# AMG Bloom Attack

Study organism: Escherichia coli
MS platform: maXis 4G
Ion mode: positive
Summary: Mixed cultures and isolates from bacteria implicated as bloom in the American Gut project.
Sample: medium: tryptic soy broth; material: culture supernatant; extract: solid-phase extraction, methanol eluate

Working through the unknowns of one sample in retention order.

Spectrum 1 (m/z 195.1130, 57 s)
{84.081, 57} "C5H10N+ (loss of C5H5NO2)"; {93.065, 18} "C2H9N2O2+ (loss of C8H6)"; {98.063, 156}; {99.065, 32}; {103.053, 18} "C8H7+ (loss of C2H8N2O2)"; {112.108, 23}; {118.077, 17}; {120.079, 274} "C8H10N+ (loss of C2H5NO2)"; {121.081, 74}; {124.110, 22}; {129.100, 19}; {135.043, 23} "C8H7O2+ (loss of C2H8N2)"; {139.082, 19}; {144.060, 21}; {148.018, 22}; {148.037, 19}; {148.122, 28}; {150.064, 28}; {151.123, 38} "C9H15N2+ (loss of CO2)"; {154.071, 37}; {163.070, 21}; {163.100, 24}; {169.136, 29}; {177.101, 31} "C10H13N2O+ (loss of H2O)"; {178.086, 18} "C10H12NO2+ (loss of NH3)"; {178.121, 20}; {179.077, 21}; {195.114, 999} "C10H15N2O2+ (precursor)"
Best ion formula, uncertain: C10H15N2O2+.

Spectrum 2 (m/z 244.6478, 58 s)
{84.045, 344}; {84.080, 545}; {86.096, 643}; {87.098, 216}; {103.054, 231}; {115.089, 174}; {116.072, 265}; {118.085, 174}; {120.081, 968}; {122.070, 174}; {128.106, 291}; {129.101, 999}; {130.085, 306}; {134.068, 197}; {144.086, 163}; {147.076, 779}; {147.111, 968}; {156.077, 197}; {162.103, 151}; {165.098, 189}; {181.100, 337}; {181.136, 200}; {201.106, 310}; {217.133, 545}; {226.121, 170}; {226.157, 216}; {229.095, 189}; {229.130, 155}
Unassigned.

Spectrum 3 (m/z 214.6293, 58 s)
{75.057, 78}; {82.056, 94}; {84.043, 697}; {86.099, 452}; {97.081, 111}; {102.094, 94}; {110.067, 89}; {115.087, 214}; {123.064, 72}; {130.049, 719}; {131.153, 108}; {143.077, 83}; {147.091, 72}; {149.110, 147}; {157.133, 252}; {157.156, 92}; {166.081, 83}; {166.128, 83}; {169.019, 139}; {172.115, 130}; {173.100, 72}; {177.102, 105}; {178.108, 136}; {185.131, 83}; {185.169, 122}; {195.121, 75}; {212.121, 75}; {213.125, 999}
Unknown.

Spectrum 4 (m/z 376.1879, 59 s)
{84.080, 16}; {86.097, 105} "C5H12N+"; {110.070, 24}; {116.070, 202} "C5H10NO2+"; {117.077, 13}; {129.102, 65} "C6H13N2O+"; {136.076, 158} "C8H10NO+"; {156.080, 19}; {157.099, 37}; {164.071, 15}; {171.113, 125} "C8H15N2O2+"; {188.066, 13}; {199.184, 22}; {205.118, 102} "C8H17N2O4+ (loss of C11H9NO)"; {225.160, 27}; {229.154, 21}; {233.129, 999} "C13H17N2O2+ (loss of C6H9NO3)"; {234.131, 115}; {235.133, 18}; {239.139, 18}; {244.131, 16}; {261.124, 532} "C14H17N2O3+ (loss of C5H9NO2)"; {262.132, 65} "C17H16N3+ (loss of C2H10O5)"; {270.182, 94}; {271.186, 20}; {279.134, 202} "C14H19N2O4+ (loss of C5H7NO)"; {280.138, 23}; {376.189, 95} "C19H26N3O5+ (precursor)"
Likely Pro-Tyr-Pro, O=C(NC(Cc1ccc(O)cc1)C(=O)N1CCCC1C(=O)O)C1CCCN1 or a close isomer (C19H25N3O5, [M+H]+).
Ranked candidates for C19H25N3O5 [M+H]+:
Pro-Tyr-Pro, O=C(NC(Cc1ccc(O)cc1)C(=O)N1CCCC1C(=O)O)C1CCCN1 (72%)
something else (28%)

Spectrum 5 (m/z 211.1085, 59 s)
{84.047, 183}; {84.080, 245} "C5H10N+ (loss of C5H5NO3)"; {85.040, 159} "C3H5N2O+ (loss of C7H10O2)"; {86.095, 454} "C5H12N+ (loss of C5H3NO3)"; {98.060, 156} "C5H8NO+ (loss of C5H7NO2)"; {113.015, 144}; {113.036, 133}; {113.102, 130}; {114.092, 353} "C6H12NO+ (loss of C4H3NO2)"; {122.066, 88}; {136.082, 103}; {141.073, 127}; {141.102, 957} "C7H13N2O+ (loss of C3H2O2)"; {149.108, 183} "C9H13N2+ (loss of CH2O3)"; {150.094, 121}; {151.086, 130} "C8H11N2O+ (loss of C2H4O2)"; {154.075, 115}; {155.081, 121} "C7H11N2O2+ (loss of C3H4O)"; {164.109, 324}; {169.096, 808} "C8H13N2O2+ (loss of C2H2O)"; {171.112, 245}; {177.106, 198}; {180.076, 97}; {183.110, 91}; {183.155, 136}; {187.131, 94}; {192.102, 233}; {211.111, 999}
Ion C10H15N2O3+, likely [M+H]+ of C10H14N2O3; structure open. A better scan would help confirm this.

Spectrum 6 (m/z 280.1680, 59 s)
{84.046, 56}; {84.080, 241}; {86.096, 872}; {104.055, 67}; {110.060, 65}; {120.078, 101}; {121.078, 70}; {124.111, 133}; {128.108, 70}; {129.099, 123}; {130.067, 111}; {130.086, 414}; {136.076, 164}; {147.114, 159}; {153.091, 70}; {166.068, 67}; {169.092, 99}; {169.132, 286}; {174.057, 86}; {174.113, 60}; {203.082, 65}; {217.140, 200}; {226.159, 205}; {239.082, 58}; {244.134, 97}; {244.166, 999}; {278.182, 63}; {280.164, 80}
Candidate ion formulas, none certain: C11H26N3O3S+ (score 0.08, explains 76%). Low-mass fragments fit 86.096 C5H12N+, 84.080 C5H10N+.

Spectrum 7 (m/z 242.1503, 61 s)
{84.044, 480} "C4H6NO+ (loss of C7H14N2O2)"; {84.080, 153} "C5H10N+ (loss of C6H10N2O3)"; {85.047, 36}; {86.096, 686} "C5H12N+ (loss of C6H8N2O3)"; {103.052, 56} "C3H7N2O2+ (loss of C8H13NO)"; {110.071, 62} "C5H8N3+ (loss of C6H12O3)"; {112.087, 50} "C5H10N3+ (loss of C6H10O3)"; {127.048, 32}; {128.110, 34}; {129.065, 283} "C5H9N2O2+ (loss of C6H11NO)"; {137.073, 34}; {147.076, 91} "C5H11N2O3+ (loss of C6H9N)"; {147.115, 61}; {152.098, 35}; {156.074, 49}; {169.138, 60}; {171.115, 31}; {197.128, 999} "C10H17N2O2+ (loss of CH3NO)"; {198.134, 118}; {201.118, 37}; {209.080, 37}; {215.140, 39}; {221.120, 32}; {225.123, 950} "C11H17N2O3+ (loss of NH3)"; {225.160, 51}; {226.126, 153}; {236.133, 37}; {242.151, 101} "C11H20N3O3+ (precursor)"
Tentatively CC(C)CC1NC(=O)C(CCC(N)=O)NC1=O or a related isomer (C11H19N3O3, [M+H]+). Class: Carboxylic acids and derivatives.
Ranked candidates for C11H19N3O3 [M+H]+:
CC(C)CC1NC(=O)C(CCC(N)=O)NC1=O (61%)
3-(5-butan-2-yl-3,6-dioxopiperazin-2-yl)propanamide, CCC(C)C1NC(=O)C(CCC(N)=O)NC1=O (in silico) (3%)
something else (36%)

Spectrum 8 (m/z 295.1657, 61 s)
{84.081, 112} "C5H10N+"; {84.960, 75}; {86.096, 901} "C5H12N+"; {110.072, 53}; {112.087, 48}; {119.038, 54}; {120.080, 114} "C8H10N+ (loss of C7H13NO4)"; {122.082, 35}; {129.102, 71} "C6H13N2O+ (loss of C9H10O3)"; {136.062, 999}; {138.069, 31}; {139.122, 36}; {146.097, 31}; {160.084, 37}; {163.121, 35}; {182.081, 218} "C9H12NO3+ (loss of C6H11NO)"; {183.088, 32}; {200.140, 38}; {219.159, 169}; {221.178, 34}; {245.083, 54}; {247.103, 43}; {247.157, 40}; {258.162, 36}; {269.160, 32}; {291.086, 75}; {293.160, 124}; {295.167, 78} "C15H23N2O4+ (precursor)"
Likely H-Leu-Tyr-OH, CC(C)CC(N)C(=O)NC(Cc1ccc(O)cc1)C(=O)O or a close isomer (C15H22N2O4, [M+H]+).
Ranked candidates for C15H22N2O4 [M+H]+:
H-Leu-Tyr-OH, CC(C)CC(N)C(=O)NC(Cc1ccc(O)cc1)C(=O)O (25%)
Ile-Tyr, CCC(C)C(N)C(=O)NC(Cc1ccc(O)cc1)C(=O)O (13%)
something else (62%)

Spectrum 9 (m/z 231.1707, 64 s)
{84.081, 170} "C5H10N+ (loss of C6H13NO3)"; {85.084, 86}; {86.096, 999} "C5H12N+ (loss of C6H11NO3)"; {87.100, 68}; {99.054, 70} "C4H7N2O+ (loss of C7H16O2)"; {101.966, 58}; {110.072, 105}; {116.070, 324} "C5H10NO2+ (loss of C6H13NO)"; {117.069, 149} "C9H9+ (loss of C2H14N2O3)"; {118.071, 77}; {119.088, 58}; {122.067, 65}; {124.079, 68}; {129.102, 100} "C6H13N2O+ (loss of C5H10O2)"; {131.095, 86}; {132.103, 121} "C6H14NO2+ (loss of C5H9NO)"; {136.086, 75}; {143.111, 61}; {146.067, 77}; {156.088, 63}; {168.120, 77}; {171.116, 63}; {180.068, 68}; {185.165, 91} "C10H21N2O+ (loss of CH2O2)"; {191.083, 93}; {195.065, 61}; {204.068, 70}; {231.172, 582} "C11H23N2O3+ (precursor)"
Ion C11H23N2O3+, likely [M+H]+ of C11H22N2O3; structure open. Class: Carboxylic acids and derivatives.

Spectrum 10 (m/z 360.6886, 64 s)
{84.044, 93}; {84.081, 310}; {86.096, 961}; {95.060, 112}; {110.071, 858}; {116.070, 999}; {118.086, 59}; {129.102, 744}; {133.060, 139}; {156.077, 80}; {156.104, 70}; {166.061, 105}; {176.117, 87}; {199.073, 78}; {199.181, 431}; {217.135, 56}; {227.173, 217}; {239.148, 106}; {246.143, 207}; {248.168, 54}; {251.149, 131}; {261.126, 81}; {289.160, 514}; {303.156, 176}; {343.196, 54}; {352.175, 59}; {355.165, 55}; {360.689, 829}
Low-mass fragments fit 118.086 C5H12NO2+, 116.070 C5H10NO2+, 86.096 C5H12N+, 84.081 C5H10N+.

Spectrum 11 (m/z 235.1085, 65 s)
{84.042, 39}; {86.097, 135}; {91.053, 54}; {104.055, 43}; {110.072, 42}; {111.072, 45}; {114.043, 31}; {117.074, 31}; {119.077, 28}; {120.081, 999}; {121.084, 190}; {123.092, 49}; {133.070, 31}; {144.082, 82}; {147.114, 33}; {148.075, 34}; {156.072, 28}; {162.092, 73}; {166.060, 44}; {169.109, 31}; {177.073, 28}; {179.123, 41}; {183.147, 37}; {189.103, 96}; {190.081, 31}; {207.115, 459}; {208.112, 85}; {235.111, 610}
Low-mass fragments fit 120.081 C8H10N+, 86.097 C5H12N+.

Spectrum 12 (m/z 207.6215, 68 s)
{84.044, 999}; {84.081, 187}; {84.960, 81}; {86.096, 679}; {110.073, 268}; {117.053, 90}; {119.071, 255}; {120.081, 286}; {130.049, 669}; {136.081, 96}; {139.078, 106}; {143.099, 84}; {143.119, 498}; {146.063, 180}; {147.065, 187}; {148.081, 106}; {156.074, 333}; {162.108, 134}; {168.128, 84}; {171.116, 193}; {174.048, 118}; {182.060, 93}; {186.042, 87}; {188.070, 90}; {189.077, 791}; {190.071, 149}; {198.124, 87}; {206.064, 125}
Unassigned.

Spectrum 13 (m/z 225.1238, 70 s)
{84.043, 585} "C4H6NO+ (loss of C7H11NO2)"; {84.082, 96} "C5H10N+ (loss of C6H7NO3)"; {85.082, 40}; {86.095, 596} "C5H12N+ (loss of C6H5NO3)"; {87.098, 44}; {127.052, 75} "C5H7N2O2+ (loss of C6H10O)"; {129.063, 54}; {130.070, 67}; {134.095, 680} "C9H12N+ (loss of C2H5NO3)"; {135.095, 52}; {136.072, 40}; {141.071, 47}; {143.062, 71} "C9H7N2+ (loss of C2H10O3)"; {144.080, 805} "C10H10N+ (loss of CH7NO3)"; {145.084, 106}; {158.013, 40}; {159.975, 42}; {161.105, 447} "C10H13N2+ (loss of CH2O2 + H2O)"; {162.110, 64}; {179.119, 96} "C10H15N2O+ (loss of CH2O2)"; {181.133, 44} "C10H17N2O+ (loss of CO2)"; {197.130, 999} "C10H17N2O2+ (loss of CO)"; {198.056, 51}; {198.130, 72}; {209.132, 64}; {213.104, 44}; {223.107, 44}; {225.124, 777} "C11H17N2O3+ (precursor)"
Ion C11H17N2O3+, likely [M+H]+ of C11H16N2O3; structure open.
Ranked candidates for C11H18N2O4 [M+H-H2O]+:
Pyroglutamylleucine, CC(C)CC(NC(=O)C1CCC(=O)N1)C(=O)O (17%)
CC(C)CC1NC(=O)C(CCC(=O)O)NC1=O (6%)
3-(5-butan-2-yl-3,6-dioxopiperazin-2-yl)propanoic acid, CCC(C)C1NC(=O)C(CCC(=O)O)NC1=O (4%)
something else (73%)

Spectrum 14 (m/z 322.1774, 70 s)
{86.095, 14}; {103.053, 15}; {120.080, 999} "C8H10N+"; {121.084, 58}; {219.150, 677} "C13H19N2O+ (loss of C3H5NO3)"; {220.153, 100}; {223.109, 678} "C11H15N2O3+ (loss of C5H9NO)"; {224.111, 58}; {247.145, 203} "C14H19N2O2+ (loss of C2H5NO2)"; {248.145, 29}; {322.179, 29} "C16H24N3O4+ (precursor)"
Likely Val-Phe-Gly, CC(C)C(N)C(=O)NC(Cc1ccccc1)C(=O)NCC(=O)O or a close isomer (C16H23N3O4, [M+H]+).
Ranked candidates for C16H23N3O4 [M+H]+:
Val-Phe-Gly, CC(C)C(N)C(=O)NC(Cc1ccccc1)C(=O)NCC(=O)O (79%)
something else (21%)

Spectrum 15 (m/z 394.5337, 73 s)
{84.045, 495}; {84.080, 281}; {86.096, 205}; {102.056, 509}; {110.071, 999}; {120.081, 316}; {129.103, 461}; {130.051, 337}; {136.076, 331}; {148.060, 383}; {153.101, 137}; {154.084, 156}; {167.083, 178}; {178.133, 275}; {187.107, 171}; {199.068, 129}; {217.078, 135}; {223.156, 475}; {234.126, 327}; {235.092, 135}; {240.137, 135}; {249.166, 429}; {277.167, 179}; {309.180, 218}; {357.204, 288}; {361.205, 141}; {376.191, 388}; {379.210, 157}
Low-mass fragments fit 102.056 C4H8NO2+, 86.096 C5H12N+, 84.080 C5H10N+, 84.045 C4H6NO+.

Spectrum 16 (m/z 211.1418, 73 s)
{81.033, 51} "C5H5O+ (loss of C6H14N2O)"; {86.096, 149} "C5H12N+ (loss of C6H7NO2)"; {91.055, 32} "C7H7+ (loss of C4H12N2O2)"; {98.063, 71}; {99.095, 27}; {102.092, 33} "C5H12NO+ (loss of C6H7NO)"; {110.099, 39}; {112.087, 55}; {114.093, 77} "C6H12NO+ (loss of C5H7NO)"; {115.096, 48}; {120.081, 471} "C8H10N+ (loss of C3H9NO2)"; {121.085, 66}; {130.049, 33}; {132.038, 34}; {138.127, 39} "C9H16N+ (loss of C2H3NO2)"; {141.106, 97}; {151.076, 41} "C9H11O2+ (loss of C2H8N2)"; {152.073, 28}; {155.155, 39} "C9H19N2+ (loss of C2O2)"; {157.106, 70}; {166.087, 65} "C9H12NO2+ (loss of C2H7N)"; {169.103, 30}; {169.133, 50} "C9H17N2O+ (loss of C2H2O)"; {175.114, 58}; {188.084, 42}; {189.064, 39}; {194.120, 51}; {211.145, 999} "C11H19N2O2+ (precursor)"
Tentatively Cyclo(proline-leucine), CC(C)CC1NC(=O)C2CCCN2C1=O or a related isomer (C11H18N2O2, [M+H]+). A better scan would help confirm this.
Ranked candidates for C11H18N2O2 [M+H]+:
Cyclo(proline-leucine), CC(C)CC1NC(=O)C2CCCN2C1=O (51%)
something else (49%)

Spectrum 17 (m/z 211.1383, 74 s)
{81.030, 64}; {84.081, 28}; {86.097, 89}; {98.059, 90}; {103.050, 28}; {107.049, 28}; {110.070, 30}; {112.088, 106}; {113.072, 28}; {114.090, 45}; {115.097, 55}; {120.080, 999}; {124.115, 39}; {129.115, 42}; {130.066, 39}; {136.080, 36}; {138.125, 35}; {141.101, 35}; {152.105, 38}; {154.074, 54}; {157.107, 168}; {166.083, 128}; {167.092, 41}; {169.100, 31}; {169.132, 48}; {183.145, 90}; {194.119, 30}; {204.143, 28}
Losses from the precursor: 3 H2O to 157.107.

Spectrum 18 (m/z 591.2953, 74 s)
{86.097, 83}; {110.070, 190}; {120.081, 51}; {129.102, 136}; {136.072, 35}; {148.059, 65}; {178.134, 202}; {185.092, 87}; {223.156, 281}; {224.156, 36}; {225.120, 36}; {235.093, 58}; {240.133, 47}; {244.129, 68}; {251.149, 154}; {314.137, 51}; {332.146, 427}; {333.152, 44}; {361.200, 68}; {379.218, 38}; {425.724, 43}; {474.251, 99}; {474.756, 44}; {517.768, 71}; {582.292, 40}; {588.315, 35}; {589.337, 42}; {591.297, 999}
Low-mass fragments fit 120.081 C8H10N+, 86.097 C5H12N+.

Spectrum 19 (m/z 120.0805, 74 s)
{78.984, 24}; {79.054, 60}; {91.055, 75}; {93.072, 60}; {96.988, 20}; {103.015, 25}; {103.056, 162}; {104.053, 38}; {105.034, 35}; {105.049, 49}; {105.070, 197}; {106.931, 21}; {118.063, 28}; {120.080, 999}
The ion is C8H10N+. A better scan would help confirm this.
